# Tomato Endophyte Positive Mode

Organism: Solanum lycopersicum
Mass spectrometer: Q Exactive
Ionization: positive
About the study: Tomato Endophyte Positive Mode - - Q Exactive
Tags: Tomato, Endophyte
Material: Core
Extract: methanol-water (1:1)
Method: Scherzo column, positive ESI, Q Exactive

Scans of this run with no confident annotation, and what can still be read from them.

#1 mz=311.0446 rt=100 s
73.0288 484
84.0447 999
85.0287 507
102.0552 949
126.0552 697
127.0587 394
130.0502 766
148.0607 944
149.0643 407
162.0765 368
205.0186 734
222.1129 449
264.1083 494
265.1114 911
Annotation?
By mass alone: 130.0502 C5H8NO3+, 126.0552 C6H8NO2+, 102.0552 C4H8NO2+, 85.0287 C4H5O2+, 84.0447 C4H6NO+, 73.0288 C3H5O2+. Possible markers: 84.0447 (glutamate or glutamine fragment).

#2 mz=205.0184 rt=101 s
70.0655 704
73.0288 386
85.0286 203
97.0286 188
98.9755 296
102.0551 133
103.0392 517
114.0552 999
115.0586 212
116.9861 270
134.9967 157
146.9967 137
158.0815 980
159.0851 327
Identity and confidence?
By mass alone: 103.0392 C4H7O3+, 97.0286 C5H5O2+, 85.0286 C4H5O2+, 73.0288 C3H5O2+.

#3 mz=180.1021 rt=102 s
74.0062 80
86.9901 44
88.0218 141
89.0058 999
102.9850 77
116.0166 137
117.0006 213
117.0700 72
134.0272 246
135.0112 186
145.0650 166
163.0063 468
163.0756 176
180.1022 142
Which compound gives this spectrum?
The ion is C10H14NO2+. Some main peaks are unassigned, so the spectrum may be mixed.

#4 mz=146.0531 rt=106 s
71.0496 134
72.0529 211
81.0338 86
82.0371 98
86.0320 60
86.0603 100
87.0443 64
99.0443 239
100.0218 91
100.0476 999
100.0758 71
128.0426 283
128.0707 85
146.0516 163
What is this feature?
The ion is C6H9O4+. The selected precursor is its M+1 isotope peak.

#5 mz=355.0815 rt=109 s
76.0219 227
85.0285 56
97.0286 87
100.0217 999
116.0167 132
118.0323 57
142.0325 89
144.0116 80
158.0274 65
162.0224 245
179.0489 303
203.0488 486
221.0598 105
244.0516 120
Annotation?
Tentative composition C11H19N2O9S+. Estimated probability 0.53.
Fragment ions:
- m/z 76.0219 C2H6NS+
- m/z 85.0285 C4H5O2+
- m/z 97.0286 C5H5O2+
- m/z 100.0217 C4H6NS+
- m/z 116.0167 C4H6NOS+
- m/z 118.0323 C4H8NOS+
- m/z 142.0325 C6H8NOS+
- m/z 144.0116 C5H6NO2S+
- m/z 158.0274 C6H8NO2S+
- m/z 162.0224 C5H8NO3S+
- m/z 179.0489 C5H11N2O3S+
- m/z 203.0488 C7H11N2O3S+
- m/z 221.0598 C7H13N2O4S+
- m/z 244.0516 C9H12N2O4S+•

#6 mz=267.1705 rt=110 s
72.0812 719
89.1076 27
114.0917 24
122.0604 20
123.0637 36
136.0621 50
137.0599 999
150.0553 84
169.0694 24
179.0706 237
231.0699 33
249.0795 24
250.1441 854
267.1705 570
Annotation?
[M+H]+ of C14H22N2O3; a weak lead is COc1cc(CCC(=O)NCCCCN)ccc1O or something close to it. Estimated probability 0.53.
Fragment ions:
- m/z 72.0812 C4H10N+
- m/z 137.0599 C8H9O2+
- m/z 150.0553 C8H8NO2+
- m/z 179.0706 C10H11O3+
- m/z 250.1441 C14H20NO3+
- m/z 267.1705 precursor
Candidates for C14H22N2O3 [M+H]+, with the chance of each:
- 45% COc1cc(CCC(=O)NCCCCN)ccc1O
- 55% none of these

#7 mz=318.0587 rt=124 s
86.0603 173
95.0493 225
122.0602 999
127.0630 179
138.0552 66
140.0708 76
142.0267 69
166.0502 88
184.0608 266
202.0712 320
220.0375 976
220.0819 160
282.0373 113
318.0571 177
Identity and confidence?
Neutral losses: 2 H2O to 282.0373, H3PO4 to 220.0819. Ranked ion formulas (unconfirmed): C8H17NO10P+ (86% of fragment height); C13H13NNaO7+ (92% of fragment height). If C8H17NO10P+: peaks explained: 282.0373 C8H13NO8P+, 220.0819 C8H14NO6+, 220.0375 C7H11NO5P+, 166.0502 C8H8NO3+, 142.0267 C2H9NO4P+, 140.0708 C7H10NO2+, 138.0552 C7H8NO2+, 122.0602 C7H8NO+, 95.0493 C6H7O+, 86.0603 C4H8NO+.

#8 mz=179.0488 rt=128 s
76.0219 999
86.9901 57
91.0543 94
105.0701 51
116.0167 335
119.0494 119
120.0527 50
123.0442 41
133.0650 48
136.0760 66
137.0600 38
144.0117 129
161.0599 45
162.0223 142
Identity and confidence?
[M+H]+ of C5H10N2O3S; probably Cys-gly, NC(CS)C(=O)NCC(=O)O or a near isomer. Estimated probability 0.72.
Fragment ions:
- m/z 76.0219 C2H6NS+
- m/z 86.9901 C3H3OS+
- m/z 116.0167 C4H6NOS+
- m/z 144.0117 C5H6NO2S+
- m/z 162.0223 C5H8NO3S+
Candidates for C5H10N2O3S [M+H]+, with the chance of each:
- 72% Cys-gly, NC(CS)C(=O)NCC(=O)O
- 28% none of these

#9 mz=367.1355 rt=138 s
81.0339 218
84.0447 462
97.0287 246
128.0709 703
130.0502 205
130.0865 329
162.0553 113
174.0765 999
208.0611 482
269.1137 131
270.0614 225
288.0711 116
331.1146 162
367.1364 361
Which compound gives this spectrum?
Ion C13H23N2O10+, likely [M+H]+ of C13H22N2O10; structure open. Estimated probability 0.87.
Fragment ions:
- m/z 81.0339 C5H5O+
- m/z 84.0447 C4H6NO+
- m/z 97.0287 C5H5O2+
- m/z 128.0709 C6H10NO2+
- m/z 130.0502 C5H8NO3+
- m/z 130.0865 C6H12NO2+
- m/z 162.0553 C9H8NO2+
- m/z 174.0765 C7H12NO4+
- m/z 208.0611 C10H10NO4+
- m/z 269.1137 C12H17N2O5+
- m/z 270.0614 C11H12NO7+
- m/z 288.0711 C11H14NO8+
- m/z 331.1146 C13H19N2O8+
- m/z 367.1364 precursor
Candidates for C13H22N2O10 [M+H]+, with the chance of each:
- 13% O=C(CCC(NC(=O)C1OC(O)C(O)C(O)C1O)C(=O)O)NCCO (in silico)
- 87% none of these

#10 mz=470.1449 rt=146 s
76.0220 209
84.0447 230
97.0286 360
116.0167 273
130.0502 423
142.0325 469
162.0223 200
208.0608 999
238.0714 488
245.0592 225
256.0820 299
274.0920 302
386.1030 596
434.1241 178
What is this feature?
Ion C16H28N3O11S+, likely [M+H]+ of C16H27N3O11S; structure open. Estimated probability 0.90.
Fragment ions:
- m/z 76.0220 C2H6NS+
- m/z 84.0447 C4H6NO+
- m/z 97.0286 C5H5O2+
- m/z 116.0167 C4H6NOS+
- m/z 130.0502 C5H8NO3+
- m/z 142.0325 C6H8NOS+
- m/z 162.0223 C5H8NO3S+
- m/z 208.0608 C10H10NO4+
- m/z 238.0714 C11H12NO5+
- m/z 245.0592 C9H13N2O4S+
- m/z 256.0820 C11H14NO6+
- m/z 274.0920 C11H16NO7+
- m/z 386.1030 C15H20N3O7S+
- m/z 434.1241 C16H24N3O9S+
Candidates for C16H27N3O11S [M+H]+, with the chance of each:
- 7% O=C(O)CNC(=O)C(CS)NC(=O)CCC(NCC(=O)C(O)C(O)C(O)CO)C(=O)O (in silico)
- 6% O=CC(NC(CCC(=O)NC(CS)C(=O)NCC(=O)O)C(=O)O)C(O)C(O)C(O)CO (in silico)
- 87% none of these

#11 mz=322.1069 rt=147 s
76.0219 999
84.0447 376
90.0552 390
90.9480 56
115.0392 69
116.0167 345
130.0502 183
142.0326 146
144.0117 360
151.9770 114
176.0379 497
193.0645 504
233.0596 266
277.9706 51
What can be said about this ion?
[M+H]+ of C11H19N3O6S; a weak lead is COC(=O)CNC(=O)C(CS)NC(=O)CCC(N)C(=O)O or something close to it. Class: Carboxylic acids and derivatives. Estimated probability 0.62.
Fragment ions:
- m/z 76.0219 C2H6NS+
- m/z 84.0447 C4H6NO+
- m/z 90.0552 C3H8NO2+
- m/z 115.0392 C5H7O3+
- m/z 116.0167 C4H6NOS+
- m/z 130.0502 C5H8NO3+
- m/z 142.0326 C6H8NOS+
- m/z 144.0117 C5H6NO2S+
- m/z 176.0379 C6H10NO3S+
- m/z 193.0645 C6H13N2O3S+
- m/z 233.0596 C8H13N2O4S+
Candidates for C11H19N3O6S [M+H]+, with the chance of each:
- 62% COC(=O)CNC(=O)C(CS)NC(=O)CCC(N)C(=O)O
- 38% none of these

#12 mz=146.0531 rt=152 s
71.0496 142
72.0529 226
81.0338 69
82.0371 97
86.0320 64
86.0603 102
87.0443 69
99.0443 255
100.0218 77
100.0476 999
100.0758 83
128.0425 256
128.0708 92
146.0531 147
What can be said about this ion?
The ion is C6H9O4+. The selected precursor is its M+1 isotope peak.

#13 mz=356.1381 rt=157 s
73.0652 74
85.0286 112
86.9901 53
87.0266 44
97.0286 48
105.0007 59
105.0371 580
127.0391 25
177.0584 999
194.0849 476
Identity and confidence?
Neutral losses: C6H10O5 to 194.0849. Ranked ion formulas (unconfirmed): C13H26NO8S+ (98% of fragment height). If C13H26NO8S+: assigned ions: 194.0849 C7H16NO3S+, 177.0584 C7H13O3S+, 105.0371 C4H9OS+, 105.0007 C3H5O2S+, 97.0286 C5H5O2+, 87.0266 C4H7S+, 86.9901 C3H3OS+, 85.0286 C4H5O2+, 73.0652 C4H9O+.

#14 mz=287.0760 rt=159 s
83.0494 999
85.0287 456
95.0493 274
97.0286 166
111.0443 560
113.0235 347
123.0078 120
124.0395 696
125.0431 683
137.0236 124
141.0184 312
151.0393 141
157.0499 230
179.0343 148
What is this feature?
Tentative composition C12H15O8+. Estimated probability 0.78.
Fragment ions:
- m/z 83.0494 C5H7O+
- m/z 85.0287 C4H5O2+
- m/z 95.0493 C6H7O+
- m/z 97.0286 C5H5O2+
- m/z 111.0443 C6H7O2+
- m/z 113.0235 C5H5O3+
- m/z 137.0236 C7H5O3+
- m/z 141.0184 C6H5O4+
- m/z 151.0393 C8H7O3+
- m/z 157.0499 C7H9O4+
- m/z 179.0343 C9H7O4+

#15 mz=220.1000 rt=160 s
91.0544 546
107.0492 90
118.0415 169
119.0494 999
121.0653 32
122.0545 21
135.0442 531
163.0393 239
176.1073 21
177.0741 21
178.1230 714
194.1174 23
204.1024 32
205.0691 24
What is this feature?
Tentative composition C9H18NO3S+. A better scan would help confirm this. Estimated probability 0.88.
Fragment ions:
- m/z 91.0544 C7H7+
- m/z 107.0492 C7H7O+
- m/z 118.0415 C8H6O+•
- m/z 119.0494 C8H7O+

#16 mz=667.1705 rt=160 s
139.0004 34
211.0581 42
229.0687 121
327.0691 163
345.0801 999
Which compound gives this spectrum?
Tentative composition C24H36NaO20+. Another ion of the same compound would help confirm this. Estimated probability 0.74.
Fragment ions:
- m/z 211.0581 C8H12NaO5+
- m/z 229.0687 C8H14NaO6+
- m/z 327.0691 C12H16NaO9+
- m/z 345.0801 C12H18NaO10+

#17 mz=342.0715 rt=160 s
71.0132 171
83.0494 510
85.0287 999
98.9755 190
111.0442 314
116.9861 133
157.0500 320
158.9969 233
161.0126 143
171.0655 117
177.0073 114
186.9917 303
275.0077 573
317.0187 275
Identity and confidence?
By mass alone: 111.0442 C6H7O2+, 85.0287 C4H5O2+, 83.0494 C5H7O+, 71.0132 C3H3O2+.

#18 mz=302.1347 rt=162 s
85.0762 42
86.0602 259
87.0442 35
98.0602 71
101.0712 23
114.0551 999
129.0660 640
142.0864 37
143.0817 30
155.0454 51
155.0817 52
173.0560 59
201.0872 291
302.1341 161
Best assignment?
Ranked ion formulas (unconfirmed): C12H20N3O6+ (100% of fragment height). The first would be C12H19N3O6 as [M+H]+. If C12H20N3O6+: peaks explained: 201.0872 C8H13N2O4+, 173.0560 C6H9N2O4+, 155.0817 C7H11N2O2+, 155.0454 C6H7N2O3+, 129.0660 C5H9N2O2+, 114.0551 C5H8NO2+, 98.0602 C5H8NO+, 86.0602 C4H8NO+, 85.0762 C4H9N2+.

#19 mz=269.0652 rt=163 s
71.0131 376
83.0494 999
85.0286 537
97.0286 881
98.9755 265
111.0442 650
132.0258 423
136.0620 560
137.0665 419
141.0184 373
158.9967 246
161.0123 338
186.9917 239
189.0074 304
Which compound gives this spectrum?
Tentative composition C12H13O7+. A better scan would help confirm this. Estimated probability 0.83.
Fragment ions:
- m/z 71.0131 C3H3O2+
- m/z 83.0494 C5H7O+
- m/z 85.0286 C4H5O2+
- m/z 97.0286 C5H5O2+
- m/z 111.0442 C6H7O2+
- m/z 141.0184 C6H5O4+

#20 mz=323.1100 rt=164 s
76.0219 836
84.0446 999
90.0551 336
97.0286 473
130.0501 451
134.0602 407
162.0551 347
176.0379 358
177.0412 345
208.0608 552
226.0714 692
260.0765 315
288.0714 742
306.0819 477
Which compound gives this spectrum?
Tentative composition C11H20N3O6S+. The selected precursor is its M+1 isotope peak. Estimated probability 0.72.

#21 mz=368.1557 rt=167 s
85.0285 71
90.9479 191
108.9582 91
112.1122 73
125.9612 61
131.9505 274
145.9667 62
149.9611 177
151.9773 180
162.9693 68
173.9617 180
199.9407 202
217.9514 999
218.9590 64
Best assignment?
Tentative composition C14H26NO10+. Another ion of the same compound would help confirm this. Some main peaks are unassigned, so the spectrum may be mixed.

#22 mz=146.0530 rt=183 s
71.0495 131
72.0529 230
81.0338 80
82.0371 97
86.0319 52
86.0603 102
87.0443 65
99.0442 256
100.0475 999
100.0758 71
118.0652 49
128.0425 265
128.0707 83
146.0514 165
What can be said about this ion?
The ion is C6H9O4+. The selected precursor is its M+1 isotope peak.

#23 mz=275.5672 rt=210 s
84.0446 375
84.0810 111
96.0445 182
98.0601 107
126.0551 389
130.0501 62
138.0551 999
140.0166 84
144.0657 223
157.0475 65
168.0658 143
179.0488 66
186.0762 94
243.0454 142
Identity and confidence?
No confident match or formula.

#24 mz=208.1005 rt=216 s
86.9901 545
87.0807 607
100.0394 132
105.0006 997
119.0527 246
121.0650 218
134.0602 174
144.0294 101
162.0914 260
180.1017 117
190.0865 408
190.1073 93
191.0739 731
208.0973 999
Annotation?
Neutral losses: NH3 to 191.0739. Ranked ion formulas (unconfirmed): C8H18NO3S+ (57% of fragment height). The first would be C8H17NO3S as [M+H]+. If C8H18NO3S+: assigned ions: 191.0739 C8H15O3S+, 121.0650 C8H9O+, 119.0527 C5H11OS+, 105.0006 C3H5O2S+, 100.0394 C4H6NO2+, 87.0807 C5H11O+, 86.9901 C3H3OS+.

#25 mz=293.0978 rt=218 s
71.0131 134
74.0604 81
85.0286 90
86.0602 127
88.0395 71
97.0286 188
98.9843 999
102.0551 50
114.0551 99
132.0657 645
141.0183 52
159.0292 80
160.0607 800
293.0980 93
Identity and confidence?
The ion is C10H17N2O8+. Estimated probability 1.00.
Fragment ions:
- m/z 71.0131 C3H3O2+
- m/z 74.0604 C3H8NO+
- m/z 85.0286 C4H5O2+
- m/z 86.0602 C4H8NO+
- m/z 88.0395 C3H6NO2+
- m/z 97.0286 C5H5O2+
- m/z 102.0551 C4H8NO2+
- m/z 114.0551 C5H8NO2+
- m/z 132.0657 C5H10NO3+
- m/z 141.0183 C6H5O4+
- m/z 159.0292 C6H7O5+
- m/z 160.0607 C6H10NO4+
- m/z 293.0980 precursor

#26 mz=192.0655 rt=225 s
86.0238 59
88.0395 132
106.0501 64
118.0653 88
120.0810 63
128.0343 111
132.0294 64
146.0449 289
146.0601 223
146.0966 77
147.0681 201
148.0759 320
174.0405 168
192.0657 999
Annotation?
Ion C10H10NO3+, likely [M+H]+ of C10H9NO3; structure open. Estimated probability 0.71.
Fragment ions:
- m/z 86.0238 C3H4NO2+
- m/z 88.0395 C3H6NO2+
- m/z 118.0653 C8H8N+
- m/z 120.0810 C8H10N+
- m/z 128.0343 C5H6NO3+
- m/z 146.0601 C9H8NO+
- m/z 147.0681 C9H9NO+•
- m/z 148.0759 C9H10NO+
- m/z 192.0657 precursor

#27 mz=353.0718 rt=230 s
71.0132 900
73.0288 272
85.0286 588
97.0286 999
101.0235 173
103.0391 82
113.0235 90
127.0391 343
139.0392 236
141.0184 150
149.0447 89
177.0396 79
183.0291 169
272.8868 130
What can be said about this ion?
Ion C12H17O12+, likely [M+H]+ of C12H16O12; structure open. Estimated probability 0.73.
Fragment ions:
- m/z 71.0132 C3H3O2+
- m/z 73.0288 C3H5O2+
- m/z 85.0286 C4H5O2+
- m/z 97.0286 C5H5O2+
- m/z 101.0235 C4H5O3+
- m/z 103.0391 C4H7O3+
- m/z 113.0235 C5H5O3+
- m/z 127.0391 C6H7O3+
- m/z 139.0392 C7H7O3+
- m/z 141.0184 C6H5O4+
- m/z 149.0447 C5H9O5+
- m/z 177.0396 C6H9O6+
- m/z 183.0291 C8H7O5+
Candidates, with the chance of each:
- 11% Digalacturonate, O=C(O)C1OC(OC2C(C(=O)O)OC(O)C(O)C2O)C(O)C(O)C1O as [M+H-H2O]+
- 9% O=C1OC(CO)C(=O)OC(CO)C(=O)OC(CO)C(=O)OC1CO as [M+H]+
- 6% O=CC(O)C(O)C(O)C(O)C(=O)OC(C=O)C(O)C(O)C(O)C(=O)O as [M+H-H2O]+
- 4% O=C1OC(CO)(C(=O)C(O)CO)C(=O)OC(CO)C(=O)OC1CO as [M+H]+
- 70% none of these

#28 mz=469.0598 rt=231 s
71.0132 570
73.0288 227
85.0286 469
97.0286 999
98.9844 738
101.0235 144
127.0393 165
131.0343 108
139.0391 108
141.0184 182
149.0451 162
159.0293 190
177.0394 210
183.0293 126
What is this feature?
By mass alone: 139.0391 C7H7O3+, 127.0393 C6H7O3+, 101.0235 C4H5O3+, 97.0286 C5H5O2+, 85.0286 C4H5O2+, 73.0288 C3H5O2+, 71.0132 C3H3O2+. Ranked ion formulas (unconfirmed): C12H22O17P+ (87% of fragment height); C17H18NaO14+ (87% of fragment height).

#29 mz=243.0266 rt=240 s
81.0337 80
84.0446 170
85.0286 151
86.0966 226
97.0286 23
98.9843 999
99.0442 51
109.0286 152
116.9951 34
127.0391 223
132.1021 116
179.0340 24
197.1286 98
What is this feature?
By mass alone: 109.0286 C6H5O2+, 99.0442 C5H7O2+, 85.0286 C4H5O2+, 84.0446 C4H6NO+, 81.0337 C5H5O+. Possible markers: 84.0446 (glutamate or glutamine fragment).
